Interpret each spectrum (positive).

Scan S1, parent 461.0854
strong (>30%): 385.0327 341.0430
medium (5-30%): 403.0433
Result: Candidate ion formulas, none certain: C25H17O9+ (score 0.87, explains 100%). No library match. RT = 7.5 min

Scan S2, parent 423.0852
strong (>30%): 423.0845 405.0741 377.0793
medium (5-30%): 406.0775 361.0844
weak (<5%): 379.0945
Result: Ion formula probably C26H15O6+. Confidence 0.67. RT = 7.6 min.
Peak assignments: 423.0845 C26H15O6+ precursor; 377.0793 C25H13O4+ loss of CH2O2; 361.0844 C25H13O3+ loss of CH2O3

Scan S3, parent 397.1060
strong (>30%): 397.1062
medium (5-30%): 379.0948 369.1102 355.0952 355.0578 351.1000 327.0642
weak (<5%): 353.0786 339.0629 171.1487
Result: Ion formula probably C25H17O5+. Confidence 0.81. RT = 7.6 min.
Peak assignments: 397.1062 C25H17O5+ precursor; 379.0948 C25H15O4+ loss of H2O; 369.1102 C24H17O4+ loss of CO; 355.0952 C23H15O4+ loss of C2H2O; 353.0786 C23H13O4+ loss of C2H4O; 351.1000 C24H15O3+ loss of CH2O2; 327.0642 C21H11O4+ loss of C4H6O

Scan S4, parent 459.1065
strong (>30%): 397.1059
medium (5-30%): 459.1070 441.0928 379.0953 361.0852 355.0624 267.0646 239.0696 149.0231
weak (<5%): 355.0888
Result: C26H19O8+; most likely C26H18O8 as [M+H]+. No structure assigned. Confidence 0.84. RT = 7.6 min.
Peak assignments: 459.1070 C26H19O8+ precursor; 397.1059 C25H17O5+ loss of CH2O3; 379.0953 C25H15O4+ loss of CH4O4; 361.0852 C25H13O3+ loss of CH6O5; 267.0646 C16H11O4+; 239.0696 C15H11O3+; 149.0231 C8H5O3+

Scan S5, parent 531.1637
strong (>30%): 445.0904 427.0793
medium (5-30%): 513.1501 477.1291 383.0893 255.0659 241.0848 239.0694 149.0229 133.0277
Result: Ion formula probably C30H27O9+. Confidence 0.58. RT = 7.8 min.
Peak assignments: 445.0904 C25H17O8+ loss of C5H10O; 427.0793 C25H15O7+; 383.0893 C24H15O5+; 241.0848 C15H13O3+; 239.0694 C15H11O3+; 149.0229 C8H5O3+; 133.0277 C8H5O2+

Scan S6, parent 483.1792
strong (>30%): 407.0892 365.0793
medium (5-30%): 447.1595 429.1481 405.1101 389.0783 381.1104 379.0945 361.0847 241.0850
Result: Ion formula probably C30H27O6+. Another ion of the same compound would help confirm this. Confidence 0.88. RT = 7.9 min.
Peak assignments: 429.1481 C30H21O3+ loss of 3 H2O; 405.1101 C27H17O4+ loss of C3H10O2; 381.1104 C25H17O4+; 379.0945 C25H15O4+; 365.0793 C24H13O4+; 241.0850 C15H13O3+

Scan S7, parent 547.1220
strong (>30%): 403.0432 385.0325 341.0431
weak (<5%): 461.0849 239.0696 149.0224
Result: Ion formula probably C29H23O11+. Confidence 0.63. RT = 7.9 min

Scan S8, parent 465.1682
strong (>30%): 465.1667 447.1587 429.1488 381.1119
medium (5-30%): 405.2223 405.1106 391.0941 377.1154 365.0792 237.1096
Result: C30H25O5+; most likely C30H24O5 as [M+H]+. No structure assigned. Confidence 0.73. RT = 7.9 min.
Peak assignments: 465.1667 C30H25O5+ precursor; 447.1587 C30H23O4+ loss of H2O; 405.1106 C27H17O4+ loss of C3H8O; 391.0941 C26H15O4+ loss of C4H10O; 377.1154 C26H17O3+ loss of C4H8O2; 365.0792 C24H13O4+

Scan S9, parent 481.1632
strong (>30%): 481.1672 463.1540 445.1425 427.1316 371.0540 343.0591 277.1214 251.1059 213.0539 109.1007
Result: Neutral losses: 2 H2O to 445.1425, 3 H2O to 427.1316. Fragments with one fitting formula: 109.1007 C8H13+. Formula: undetermined. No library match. RT = 8.1 min

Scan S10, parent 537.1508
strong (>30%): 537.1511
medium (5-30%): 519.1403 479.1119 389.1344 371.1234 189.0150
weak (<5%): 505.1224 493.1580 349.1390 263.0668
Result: Neutral losses: H2O to 519.1403. Candidate ion formulas, none certain: C30H26NaO8+ (score 0.66, explains 86%). The first would be C30H26O8 as [M+Na]+. Under C30H26NaO8+: main product ions: 519.1403 C30H24NaO7+, 505.1224 C29H22NaO7+, 389.1344 C22H22NaO5+, 371.1234 C22H20NaO4+, 263.0668 C15H12NaO3+, 189.0150 C8H6NaO4+. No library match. RT = 8.2 min

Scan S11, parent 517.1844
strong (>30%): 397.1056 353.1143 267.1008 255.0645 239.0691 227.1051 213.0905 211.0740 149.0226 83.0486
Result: C30H29O8+; most likely C30H28O8 as [M+H]+. No structure assigned. Confidence 0.77. RT = 8.2 min.
Peak assignments: 397.1056 C25H17O5+; 267.1008 C17H15O3+; 255.0645 C15H11O4+; 239.0691 C15H11O3+; 227.1051 C15H15O2+; 213.0905 C14H13O2+; 211.0740 C14H11O2+; 149.0226 C8H5O3+; 83.0486 C5H7O+

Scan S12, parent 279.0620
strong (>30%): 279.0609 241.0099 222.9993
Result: Ion formula probably C15H12NaO4+. Confidence 0.60. RT = 8.3 min

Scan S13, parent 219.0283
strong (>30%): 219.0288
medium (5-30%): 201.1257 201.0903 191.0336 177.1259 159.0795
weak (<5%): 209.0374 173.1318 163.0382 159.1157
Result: Neutral losses: CO to 191.0336. Formula: undetermined. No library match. RT = 8.4 min

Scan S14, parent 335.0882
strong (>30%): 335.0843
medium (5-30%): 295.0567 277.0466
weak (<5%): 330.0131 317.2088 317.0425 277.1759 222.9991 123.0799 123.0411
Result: Candidate ion formulas, none certain: C13H20O8P+ (score 0.66, explains 37%); C18H16NaO5+ (score 0.30, explains 49%). The first would be C13H19O8P as [M+H]+. Under C13H20O8P+: main product ions: 295.0567 C10H16O8P+, 277.0466 C10H14O7P+, 222.9991 C6H8O7P+, 123.0799 C8H11O+. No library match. RT = 8.4 min

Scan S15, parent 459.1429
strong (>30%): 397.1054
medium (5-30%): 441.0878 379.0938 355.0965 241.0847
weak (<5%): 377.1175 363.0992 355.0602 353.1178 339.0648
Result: Ion formula probably C27H23O7+. Confidence 0.52. RT = 8.4 min.
Ranked candidates for C27H22O7 [M+H]+: Cc1c2c(c3oc(=O)cc(-c4ccccc4)c3c1O)C(=O)C(O)(Cc1ccccc1)OCCO2 0.14; something else 0.86
Peak assignments: 397.1054 C25H17O5+ loss of C2H6O2; 379.0938 C25H15O4+ loss of C2H8O3; 363.0992 C25H15O3+ loss of C2H8O4; 241.0847 C15H13O3+

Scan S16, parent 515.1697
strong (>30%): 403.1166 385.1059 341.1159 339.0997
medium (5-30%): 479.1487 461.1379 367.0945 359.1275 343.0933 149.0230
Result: Neutral losses: 2 H2O to 479.1487, 3 H2O to 461.1379. Candidate ion formulas, none certain: C31H23N4O4+ (score 0.33, explains 93%). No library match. RT = 8.5 min

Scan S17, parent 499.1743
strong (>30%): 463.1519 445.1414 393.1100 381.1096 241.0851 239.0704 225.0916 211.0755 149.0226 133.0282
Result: Ion formula probably C30H27O7+. Confidence 0.84. RT = 8.5 min.
Peak assignments: 463.1519 C30H23O5+ loss of 2 H2O; 445.1414 C30H21O4+ loss of 3 H2O; 393.1100 C26H17O4+; 381.1096 C25H17O4+; 241.0851 C15H13O3+; 149.0226 C8H5O3+; 133.0282 C8H5O2+

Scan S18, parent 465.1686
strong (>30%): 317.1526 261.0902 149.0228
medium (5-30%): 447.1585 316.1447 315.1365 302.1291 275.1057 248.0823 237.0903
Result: Likely calcium adduct ion: CaC18H35NO8S+. Confidence 0.63. RT = 8.6 min

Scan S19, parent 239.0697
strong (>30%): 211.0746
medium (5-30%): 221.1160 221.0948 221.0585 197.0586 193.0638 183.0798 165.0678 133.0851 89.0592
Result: Neutral losses: H2O to 221.0585, CO to 211.0746, C2H2O to 197.0586, CH2O2 to 193.0638. Candidate ion formulas, none certain: C15H11O3+ (score 0.93, explains 53%). Under C15H11O3+: peaks explained: 221.0585 C15H9O2+, 211.0746 C14H11O2+, 197.0586 C13H9O2+, 193.0638 C14H9O+, 183.0798 C13H11O+. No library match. RT = 8.7 min

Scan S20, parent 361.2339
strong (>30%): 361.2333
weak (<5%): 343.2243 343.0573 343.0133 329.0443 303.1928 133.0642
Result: Ion formula probably C20H34NaO4+. RT = 9.0 min

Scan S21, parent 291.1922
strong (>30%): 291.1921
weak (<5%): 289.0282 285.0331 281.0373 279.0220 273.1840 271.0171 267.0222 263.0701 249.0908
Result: Formula: undetermined. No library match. RT = 9.0 min

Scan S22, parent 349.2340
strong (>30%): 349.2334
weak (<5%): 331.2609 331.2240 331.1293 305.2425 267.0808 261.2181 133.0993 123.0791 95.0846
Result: Ion formula probably C19H34NaO4+. RT = 9.2 min

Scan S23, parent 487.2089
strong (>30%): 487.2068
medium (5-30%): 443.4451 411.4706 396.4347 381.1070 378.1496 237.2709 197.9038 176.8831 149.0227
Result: Ion formula C29H28N4NaO2+; adduct and structure open. Another ion of the same compound would help confirm this. RT = 9.3 min

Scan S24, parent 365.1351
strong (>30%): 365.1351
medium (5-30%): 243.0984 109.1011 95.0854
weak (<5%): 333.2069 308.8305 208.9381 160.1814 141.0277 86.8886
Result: Ion formula probably C20H22NaO5+. RT = 9.6 min

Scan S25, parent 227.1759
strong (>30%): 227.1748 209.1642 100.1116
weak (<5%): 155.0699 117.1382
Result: C12H23N2O2+; most likely C12H22N2O2 as [M+H]+. No structure assigned. Confidence 0.84. RT = 10.0 min.
Ranked candidates for C12H22N2O2 [M+H]+: 1,8-diazacyclotetradecane-2,7-dione, O=C1CCCCC(=O)NCCCCCCN1 0.38; something else 0.62
Peak assignments: 227.1748 C12H23N2O2+ precursor; 209.1642 C12H21N2O+ loss of H2O; 100.1116 C6H14N+

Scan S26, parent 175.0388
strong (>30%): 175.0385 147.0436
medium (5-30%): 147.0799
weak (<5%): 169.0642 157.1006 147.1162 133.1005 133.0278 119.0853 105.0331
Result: C10H7O3+; most likely C10H6O3 as [M+H]+. No structure assigned. Confidence 0.81. RT = 15.1 min.
Ranked candidates for C10H6O3 [M+H]+: Lawsone, O=C1C=C(O)c2ccccc2C1=O 0.20; something else 0.80
Peak assignments: 175.0385 C10H7O3+ precursor; 147.0436 C9H7O2+ loss of CO; 133.0278 C8H5O2+ loss of C2H2O; 105.0331 C7H5O+ loss of C3H2O2

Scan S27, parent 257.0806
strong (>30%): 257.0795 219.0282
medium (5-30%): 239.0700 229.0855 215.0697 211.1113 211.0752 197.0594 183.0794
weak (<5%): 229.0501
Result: Ion formula probably C15H13O4+. RT = 15.4 min

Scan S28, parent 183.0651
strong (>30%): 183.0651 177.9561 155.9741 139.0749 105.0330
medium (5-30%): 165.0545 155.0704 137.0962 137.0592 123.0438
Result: C9H11O4+; most likely C9H10O4 as [M+H]+. No structure assigned. Confidence 0.76. RT = 15.9 min.
Peak assignments: 183.0651 C9H11O4+ precursor; 165.0545 C9H9O3+ loss of H2O; 155.0704 C8H11O3+ loss of CO; 139.0749 C8H11O2+ loss of CO2; 137.0592 C8H9O2+ loss of CH2O2; 123.0438 C7H7O2+ loss of C2H4O2; 105.0330 C7H5O+ loss of C2H6O3

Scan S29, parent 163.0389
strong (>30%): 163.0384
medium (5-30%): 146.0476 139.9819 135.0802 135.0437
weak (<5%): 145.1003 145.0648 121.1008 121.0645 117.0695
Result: Neutral losses: CO to 135.0437. Formula: undetermined. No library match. RT = 15.9 min

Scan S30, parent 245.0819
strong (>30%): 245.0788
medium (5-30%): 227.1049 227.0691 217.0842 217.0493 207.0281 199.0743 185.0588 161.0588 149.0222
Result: Neutral losses: C2H4 to 217.0493. Formula: undetermined. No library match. RT = 15.9 min

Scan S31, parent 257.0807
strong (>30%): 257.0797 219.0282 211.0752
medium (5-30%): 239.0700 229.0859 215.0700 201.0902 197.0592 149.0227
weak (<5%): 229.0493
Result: Ion formula probably C15H13O4+. RT = 16.0 min

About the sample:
Source given for the study: environmental samples
Acquired on: LTQ Orbitrap Elite
Study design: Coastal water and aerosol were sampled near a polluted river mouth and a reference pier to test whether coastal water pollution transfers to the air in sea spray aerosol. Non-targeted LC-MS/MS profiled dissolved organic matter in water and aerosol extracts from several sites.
Sample: latitude and longitude as deposited: 32.87 N, 117.25 W; material: aerosol; setting: coastal air; method: LC-MS/MS positive mode, LTQ Orbitrap Elite
Title: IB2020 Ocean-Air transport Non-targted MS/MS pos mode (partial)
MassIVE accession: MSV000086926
